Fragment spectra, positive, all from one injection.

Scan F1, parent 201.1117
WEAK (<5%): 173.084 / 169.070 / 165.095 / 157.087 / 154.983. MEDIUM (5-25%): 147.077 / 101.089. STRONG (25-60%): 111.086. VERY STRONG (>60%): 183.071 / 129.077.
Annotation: Best ion formula, uncertain: C10H17O4+. This scan alone may not settle the call. Some main peaks are unassigned, so the spectrum may be mixed. Retention time: 6.8 min.

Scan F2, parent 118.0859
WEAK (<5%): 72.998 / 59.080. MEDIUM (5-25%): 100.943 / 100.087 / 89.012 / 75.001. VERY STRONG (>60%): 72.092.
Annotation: Best ion formula, uncertain: C5H12NO2+. Retention time: 6.8 min.

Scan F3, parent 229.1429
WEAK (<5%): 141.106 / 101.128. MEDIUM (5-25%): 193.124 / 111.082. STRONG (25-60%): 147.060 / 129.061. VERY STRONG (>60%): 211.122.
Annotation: The ion is C12H21O4+. This scan alone may not settle the call. Some main peaks are unassigned, so the spectrum may be mixed. Retention time: 6.8 min.

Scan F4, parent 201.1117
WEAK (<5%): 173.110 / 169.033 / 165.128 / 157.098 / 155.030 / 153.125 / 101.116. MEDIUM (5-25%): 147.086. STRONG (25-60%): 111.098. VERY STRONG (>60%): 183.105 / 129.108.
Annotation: Best ion formula, uncertain: C10H17O4+. This scan alone may not settle the call. Some main peaks are unassigned, so the spectrum may be mixed. Retention time: 6.8 min.

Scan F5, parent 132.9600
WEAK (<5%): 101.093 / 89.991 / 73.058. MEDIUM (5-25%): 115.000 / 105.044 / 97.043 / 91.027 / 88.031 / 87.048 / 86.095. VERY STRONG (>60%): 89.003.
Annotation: Reads as inorganic or metal-containing ion. This scan alone may not settle the call. Estimated probability 0.78. Retention time: 6.8 min.

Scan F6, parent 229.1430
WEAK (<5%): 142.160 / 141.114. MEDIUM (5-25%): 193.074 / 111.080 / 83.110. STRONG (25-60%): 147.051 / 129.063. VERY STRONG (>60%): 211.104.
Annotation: Best ion formula, uncertain: C12H21O4+. This scan alone may not settle the call. Some main peaks are unassigned, so the spectrum may be mixed. Retention time: 6.8 min.

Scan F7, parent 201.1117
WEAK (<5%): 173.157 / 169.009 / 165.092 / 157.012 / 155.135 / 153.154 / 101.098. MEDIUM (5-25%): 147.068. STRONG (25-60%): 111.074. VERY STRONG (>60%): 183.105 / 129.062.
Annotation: Best ion formula, uncertain: C10H17O4+. This scan alone may not settle the call. Some main peaks are unassigned, so the spectrum may be mixed. Retention time: 6.8 min.

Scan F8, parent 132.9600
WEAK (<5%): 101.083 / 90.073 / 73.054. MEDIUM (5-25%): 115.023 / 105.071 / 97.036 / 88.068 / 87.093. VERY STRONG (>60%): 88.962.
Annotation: Reads as inorganic or metal-containing ion. This scan alone may not settle the call. Estimated probability 0.78. Retention time: 6.8 min.

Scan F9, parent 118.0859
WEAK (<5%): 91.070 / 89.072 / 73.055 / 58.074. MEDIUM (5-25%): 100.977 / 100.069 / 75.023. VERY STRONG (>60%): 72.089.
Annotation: Best ion formula, uncertain: C5H12NO2+. Some main peaks are unassigned, so the spectrum may be mixed. Retention time: 6.8 min.

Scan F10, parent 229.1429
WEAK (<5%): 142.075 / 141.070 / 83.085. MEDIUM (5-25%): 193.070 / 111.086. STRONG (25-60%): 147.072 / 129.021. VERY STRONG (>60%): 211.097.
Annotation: Best ion formula, uncertain: C12H21O4+. This scan alone may not settle the call. Some main peaks are unassigned, so the spectrum may be mixed. Retention time: 6.8 min.

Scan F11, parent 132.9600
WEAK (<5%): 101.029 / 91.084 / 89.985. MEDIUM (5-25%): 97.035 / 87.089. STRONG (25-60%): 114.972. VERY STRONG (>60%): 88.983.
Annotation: Reads as inorganic or metal-containing ion. Estimated probability 0.80. Retention time: 6.8 min.

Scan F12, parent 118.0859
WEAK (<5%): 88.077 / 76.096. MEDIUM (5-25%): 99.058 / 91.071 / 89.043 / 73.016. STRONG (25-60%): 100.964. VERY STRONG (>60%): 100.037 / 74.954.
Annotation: Best ion formula, uncertain: C5H12NO2+. This scan alone may not settle the call. Some main peaks are unassigned, so the spectrum may be mixed. Retention time: 6.9 min.

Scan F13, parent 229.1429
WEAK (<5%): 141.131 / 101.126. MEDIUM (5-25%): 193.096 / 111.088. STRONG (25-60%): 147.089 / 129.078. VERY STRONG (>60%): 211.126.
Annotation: Best ion formula, uncertain: C12H21O4+. This scan alone may not settle the call. Some main peaks are unassigned, so the spectrum may be mixed. Retention time: 6.9 min.

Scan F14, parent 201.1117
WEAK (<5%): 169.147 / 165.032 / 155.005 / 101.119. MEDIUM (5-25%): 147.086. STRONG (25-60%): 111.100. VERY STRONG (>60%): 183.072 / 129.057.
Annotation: Best ion formula, uncertain: C10H17O4+. This scan alone may not settle the call. Some main peaks are unassigned, so the spectrum may be mixed. Retention time: 6.9 min.

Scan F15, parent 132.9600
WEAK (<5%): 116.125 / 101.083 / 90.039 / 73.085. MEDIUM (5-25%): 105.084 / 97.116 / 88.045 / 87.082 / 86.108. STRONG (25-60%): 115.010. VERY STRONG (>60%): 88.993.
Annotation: Reads as inorganic or metal-containing ion. This scan alone may not settle the call. Estimated probability 0.78. Retention time: 6.9 min.

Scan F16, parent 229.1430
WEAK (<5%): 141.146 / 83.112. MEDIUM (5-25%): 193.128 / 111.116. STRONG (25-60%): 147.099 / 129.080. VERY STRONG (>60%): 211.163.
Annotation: The ion is C12H21O4+. This scan alone may not settle the call. Some main peaks are unassigned, so the spectrum may be mixed. Retention time: 6.9 min.

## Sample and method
Species: Homo sapiens
Instrument: LTQ Orbitrap Velos (Thermo Scientific)
Preparation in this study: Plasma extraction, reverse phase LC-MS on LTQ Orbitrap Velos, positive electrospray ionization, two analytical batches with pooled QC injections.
Sample: material: maternal plasma
Title: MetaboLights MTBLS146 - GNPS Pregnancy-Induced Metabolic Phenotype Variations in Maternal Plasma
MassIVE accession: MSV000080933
